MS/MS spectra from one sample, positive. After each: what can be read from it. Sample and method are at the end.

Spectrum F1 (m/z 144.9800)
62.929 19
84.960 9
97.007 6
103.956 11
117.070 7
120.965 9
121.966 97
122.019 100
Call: Reads as inorganic or metal-containing ion. Observed at 5.1 min.

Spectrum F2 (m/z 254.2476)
55.055 3 C4H7+
67.055 4 C5H7+
81.070 11 C6H9+
86.060 10 C4H8NO+
93.070 5 C7H9+
95.085 10 C7H11+
100.076 23 C5H10NO+
105.070 3 C8H9+
111.080 2 C7H11O+
135.116 4 C10H15+
195.139 3
208.169 5
208.884 2
230.891 5
231.032 2
231.898 3
248.900 3
254.247 100 C16H32NO+ precursor
Call: C16H32NO+; most likely C16H31NO as [M+H]+. No structure assigned. Observed at 5.1 min.

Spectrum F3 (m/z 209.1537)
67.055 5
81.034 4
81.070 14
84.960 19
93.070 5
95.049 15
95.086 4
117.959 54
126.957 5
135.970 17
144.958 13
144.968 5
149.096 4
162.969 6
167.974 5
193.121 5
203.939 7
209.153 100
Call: Composition C13H21O2+; not identified further. A better scan would help confirm this. Observed at 5.1 min.

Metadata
Organism: Mus musculus
MS platform: Q Exactive
Sex: female
Method: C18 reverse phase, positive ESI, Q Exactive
Material: ovary
Extract: methanol-water (1:1)
Dataset: ABX 3D Mouse Plates 17-21
Tags: Antibiotics, mouse models
